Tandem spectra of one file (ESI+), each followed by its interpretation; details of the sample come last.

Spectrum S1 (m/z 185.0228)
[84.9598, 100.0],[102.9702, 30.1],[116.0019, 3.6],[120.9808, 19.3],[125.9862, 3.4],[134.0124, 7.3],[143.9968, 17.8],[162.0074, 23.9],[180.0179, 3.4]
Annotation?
Likely calcium adduct ion: CaC5H9N2O3+. RT = 13 s

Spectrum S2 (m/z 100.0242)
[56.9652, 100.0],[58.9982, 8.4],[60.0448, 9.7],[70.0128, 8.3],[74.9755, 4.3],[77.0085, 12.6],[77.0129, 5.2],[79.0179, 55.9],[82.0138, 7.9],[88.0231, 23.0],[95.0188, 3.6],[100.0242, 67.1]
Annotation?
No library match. No confident formula. RT = 14 s

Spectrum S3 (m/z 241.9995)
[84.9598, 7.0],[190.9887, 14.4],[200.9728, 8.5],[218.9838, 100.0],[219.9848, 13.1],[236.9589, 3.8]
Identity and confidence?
Reads as inorganic or metal-containing ion. RT = 14 s

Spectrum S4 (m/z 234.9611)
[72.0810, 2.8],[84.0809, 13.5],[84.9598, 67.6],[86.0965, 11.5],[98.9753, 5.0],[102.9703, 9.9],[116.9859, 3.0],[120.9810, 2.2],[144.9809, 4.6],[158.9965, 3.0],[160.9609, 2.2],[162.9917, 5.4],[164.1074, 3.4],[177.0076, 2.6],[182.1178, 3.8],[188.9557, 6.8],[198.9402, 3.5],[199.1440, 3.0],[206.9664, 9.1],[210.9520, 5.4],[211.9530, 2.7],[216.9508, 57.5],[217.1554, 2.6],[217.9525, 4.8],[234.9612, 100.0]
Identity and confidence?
Likely calcium adduct ion: CaC8H5NO3S+. RT = 14 s

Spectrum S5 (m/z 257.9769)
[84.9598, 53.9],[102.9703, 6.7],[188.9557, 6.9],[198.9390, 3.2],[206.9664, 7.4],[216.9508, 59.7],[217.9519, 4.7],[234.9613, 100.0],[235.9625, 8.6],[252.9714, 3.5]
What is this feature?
Reads as inorganic or metal-containing ion. RT = 14 s

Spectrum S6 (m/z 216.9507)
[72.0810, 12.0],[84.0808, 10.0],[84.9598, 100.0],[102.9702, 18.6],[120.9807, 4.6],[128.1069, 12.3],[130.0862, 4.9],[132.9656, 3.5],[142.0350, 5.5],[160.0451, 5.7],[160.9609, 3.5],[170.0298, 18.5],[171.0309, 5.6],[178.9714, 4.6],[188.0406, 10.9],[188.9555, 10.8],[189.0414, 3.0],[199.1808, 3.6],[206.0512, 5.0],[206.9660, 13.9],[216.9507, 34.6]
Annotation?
Reads as inorganic or metal-containing ion. A better scan would help confirm this. RT = 15 s

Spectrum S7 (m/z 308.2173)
[70.0654, 10.0] <C4H8N+>,[72.0810, 27.4] <C4H10N+>,[84.0809, 48.6] <C5H10N+>,[98.0965, 11.7] <C6H12N+>,[112.1121, 45.4] <C7H14N+>,[115.1229, 6.9] <C6H15N2+>,[119.1180, 5.1] <C5H15N2O+>,[128.0706, 17.4] <C6H10NO2+>,[129.1386, 48.9] <C7H17N2+>,[130.0864, 9.5] <C6H12NO2+>,[146.1651, 12.0] <C7H20N3+>,[170.1652, 6.8] <C9H20N3+>,[176.0916, 5.2] <C7H14NO4+>,[185.1284, 16.4],[188.1756, 8.9] <C9H22N3O+>,[198.1124, 8.0] <C10H16NO3+>,[203.1389, 6.1] <C9H19N2O3+>,[216.1232, 33.1] <C10H18NO4+ (loss of C3H12N2O)>,[221.1499, 5.6] <C9H21N2O4+ (loss of C4H9NO)>,[225.1233, 15.9],[234.1336, 21.6] <C10H20NO5+ (loss of C3H10N2)>,[237.0868, 8.0],[239.1601, 14.2] <C9H23N2O5+ (loss of C4H7N)>,[272.1965, 17.1] <C13H26N3O3+ (loss of 2 H2O)>,[273.1441, 10.4],[290.2075, 10.2] <C13H28N3O4+ (loss of H2O)>,[291.1544, 4.9],[308.2173, 100.0] <C13H30N3O5+ (precursor)>
What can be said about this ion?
C13H30N3O5+; most likely C13H29N3O5 as [M+H]+. No structure assigned. Class: Organooxygen compounds. A better scan would help confirm this. RT = 15 s

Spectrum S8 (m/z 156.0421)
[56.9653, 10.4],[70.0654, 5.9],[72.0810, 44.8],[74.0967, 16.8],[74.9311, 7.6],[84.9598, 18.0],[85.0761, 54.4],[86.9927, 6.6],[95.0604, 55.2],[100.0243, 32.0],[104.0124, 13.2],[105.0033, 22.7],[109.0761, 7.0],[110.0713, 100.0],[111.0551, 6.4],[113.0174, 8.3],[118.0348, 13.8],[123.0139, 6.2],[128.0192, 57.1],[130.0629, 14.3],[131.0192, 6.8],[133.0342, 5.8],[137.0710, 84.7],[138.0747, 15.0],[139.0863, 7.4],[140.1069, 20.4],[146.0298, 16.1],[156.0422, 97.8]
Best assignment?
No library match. No confident formula. By mass alone: 72.0810 C4H10N+. RT = 15 s

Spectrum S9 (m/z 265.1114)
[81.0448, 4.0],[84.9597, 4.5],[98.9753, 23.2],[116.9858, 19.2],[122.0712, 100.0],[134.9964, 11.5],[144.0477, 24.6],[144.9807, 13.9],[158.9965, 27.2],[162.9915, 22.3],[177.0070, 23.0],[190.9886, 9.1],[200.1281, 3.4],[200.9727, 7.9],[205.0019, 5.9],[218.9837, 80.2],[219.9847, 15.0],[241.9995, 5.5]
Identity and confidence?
Composition C12H17N4OS+; not identified further. A better scan would help confirm this. Much of the strong signal is not assigned to this ion. RT = 16 s

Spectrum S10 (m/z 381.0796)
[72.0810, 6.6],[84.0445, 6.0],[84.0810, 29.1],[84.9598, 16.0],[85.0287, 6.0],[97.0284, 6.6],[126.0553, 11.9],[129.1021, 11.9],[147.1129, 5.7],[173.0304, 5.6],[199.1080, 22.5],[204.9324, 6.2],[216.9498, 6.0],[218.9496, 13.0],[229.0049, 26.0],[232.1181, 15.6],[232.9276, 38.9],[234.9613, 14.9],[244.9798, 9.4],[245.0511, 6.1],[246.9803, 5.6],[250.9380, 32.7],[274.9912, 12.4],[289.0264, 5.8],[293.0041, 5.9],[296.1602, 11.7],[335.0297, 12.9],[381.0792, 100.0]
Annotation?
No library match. No confident formula. By mass alone: 147.1129 C6H15N2O2+, 129.1021 C6H13N2O+, 126.0553 C6H8NO2+, 97.0284 C5H5O2+, 85.0287 C4H5O2+, 84.0810 C5H10N+, 84.0445 C4H6NO+, 72.0810 C4H10N+. Often a marker: 84.0810 (lysine or pipecolate immonium), 84.0445 (glutamate or glutamine fragment); isomers are possible. RT = 16 s

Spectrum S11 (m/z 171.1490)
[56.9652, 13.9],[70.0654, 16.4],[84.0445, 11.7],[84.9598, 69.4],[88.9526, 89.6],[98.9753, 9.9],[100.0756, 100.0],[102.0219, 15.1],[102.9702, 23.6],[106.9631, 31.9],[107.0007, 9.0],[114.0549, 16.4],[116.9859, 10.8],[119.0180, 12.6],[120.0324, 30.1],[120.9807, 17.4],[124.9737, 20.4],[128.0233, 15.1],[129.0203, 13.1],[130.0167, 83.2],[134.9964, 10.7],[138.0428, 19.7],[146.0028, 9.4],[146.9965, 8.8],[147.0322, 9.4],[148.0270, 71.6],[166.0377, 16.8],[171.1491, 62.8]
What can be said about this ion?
Ion formula probably C9H19N2O+. A better scan would help confirm this. Much of the strong signal is not assigned to this ion. RT = 16 s

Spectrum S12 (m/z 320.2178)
[70.0654, 18.3] <C4H8N+>,[72.0811, 25.4] <C4H10N+>,[84.0809, 37.0] <C5H10N+>,[84.9598, 9.7],[100.0757, 100.0] <C5H10NO+>,[112.0758, 7.3] <C6H10NO+>,[113.1073, 7.6] <C6H13N2+>,[114.0914, 9.8] <C6H12NO+>,[143.1178, 10.5] <C7H15N2O+>,[144.1018, 17.4] <C7H14NO2+>,[150.0914, 11.9] <C9H12NO+>,[157.1334, 6.5] <C8H17N2O+>,[168.1019, 18.5] <C9H14NO2+>,[169.1336, 13.4] <C9H17N2O+>,[171.1492, 75.9] <C9H19N2O+>,[186.1124, 58.8] <C9H16NO3+>,[188.1758, 12.7] <C9H22N3O+>,[204.1232, 67.0] <C9H18NO4+>,[230.0515, 13.2],[232.1177, 8.4] <C10H18NO5+ (loss of C4H12N2)>,[232.9279, 6.3],[234.9602, 7.9],[251.1598, 6.0] <C10H23N2O5+ (loss of C4H7N)>,[267.1338, 17.1],[274.0596, 6.5],[284.1963, 18.6] <C14H26N3O3+ (loss of 2 H2O)>,[302.2083, 7.8] <C14H28N3O4+ (loss of H2O)>,[320.2178, 71.6] <C14H30N3O5+ (precursor)>
Which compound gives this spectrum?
C14H30N3O5+; most likely C14H29N3O5 as [M+H]+. No structure assigned. RT = 17 s

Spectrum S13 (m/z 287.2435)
[70.0654, 3.7],[84.9598, 4.3],[100.0757, 100.0] <C5H10NO+>,[110.0713, 3.0],[171.1492, 98.1] <C9H19N2O+>,[172.1533, 3.2],[232.9282, 7.1],[240.9097, 5.5],[250.9383, 5.0],[269.2332, 4.6] <C14H29N4O+ (loss of H2O)>,[287.2437, 24.7] <C14H31N4O2+ (precursor)>
Identity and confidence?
Likely N1,N12-Diacetylspermine, CC(=O)NCCCNCCCCNCCCNC(C)=O (C14H30N4O2, [M+H]+). Class: Carboximidic acids and derivatives. RT = 17 s.
Possible structures for C14H30N4O2 [M+H]+ (probability): N1,N12-Diacetylspermine, CC(=O)NCCCNCCCCNCCCNC(C)=O (0.72) | not listed (0.28)

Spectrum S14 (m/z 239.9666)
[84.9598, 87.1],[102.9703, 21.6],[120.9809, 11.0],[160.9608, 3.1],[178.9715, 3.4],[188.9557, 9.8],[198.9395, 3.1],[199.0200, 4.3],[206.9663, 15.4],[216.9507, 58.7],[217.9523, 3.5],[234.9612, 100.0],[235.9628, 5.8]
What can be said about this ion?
Reads as inorganic or metal-containing ion. RT = 17 s

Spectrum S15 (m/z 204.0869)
[60.0448, 15.0] <C2H6NO+>,[70.0654, 8.2] <C4H8N+>,[72.0811, 23.3] <C4H10N+>,[73.0287, 6.6] <C3H5O2+>,[84.0445, 29.5] <C4H6NO+>,[84.0809, 38.8] <C5H10N+>,[84.9598, 11.8],[85.0285, 9.2] <C4H5O2+>,[96.0444, 12.1] <C5H6NO+>,[97.0284, 9.5] <C5H5O2+>,[98.0600, 13.5] <C5H8NO+>,[109.0285, 5.8] <C6H5O2+ (loss of C2H9NO3)>,[114.0914, 5.8] <C6H12NO+ (loss of C2H2O4)>,[116.0706, 10.1] <C5H10NO2+ (loss of C3H4O3)>,[126.0550, 51.4] <C6H8NO2+ (loss of C2H6O3)>,[127.0390, 6.5] <C6H7O3+ (loss of C2H7NO2)>,[129.1022, 16.1],[130.0863, 12.6] <C6H12NO2+ (loss of C2H2O3)>,[138.0550, 100.0] <C7H8NO2+ (loss of CH6O3)>,[140.0705, 10.0] <C7H10NO2+ (loss of CH2O2 + H2O)>,[140.1069, 6.1],[144.0655, 39.8] <C6H10NO3+ (loss of C2H4O2)>,[158.0812, 8.7] <C7H12NO3+ (loss of CH2O2)>,[168.0656, 12.8] <C8H10NO3+ (loss of 2 H2O)>,[177.0069, 6.3],[186.0760, 16.1] <C8H12NO4+ (loss of H2O)>,[186.1123, 26.1],[204.0868, 7.8] <C8H14NO5+ (precursor)>
What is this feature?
[M+H-H2O]+ of C8H15NO6; probably N-acetylglucosamine, CC(=O)NC1C(O)OC(CO)C(O)C1O or a near isomer. Class: Organooxygen compounds. RT = 19 s.
Possible structures for C8H15NO6 [M+H-H2O]+ (probability): N-acetylglucosamine, CC(=O)NC1C(O)OC(CO)C(O)C1O (0.42) | N-Acetyl-D-Mannosamine, CC(=O)NC(C=O)C(O)C(O)C(O)CO (0.05) | CC(=O)NC1C(O)C(O)OC(CO)C1O (0.04) | not listed (0.49)

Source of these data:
Organism or sample type: Rattus norvegicus
Acquired on: maXis
Study design: Fecal metabolomics of male F344 rats fed a control diet or a prebiotic Test diet, sampled at postnatal days 70 and 91. Some rats were exposed to inescapable tail shock stress before the second sampling. The study asks whether diet and stress change the fecal metabolome.
Material: feces
Method: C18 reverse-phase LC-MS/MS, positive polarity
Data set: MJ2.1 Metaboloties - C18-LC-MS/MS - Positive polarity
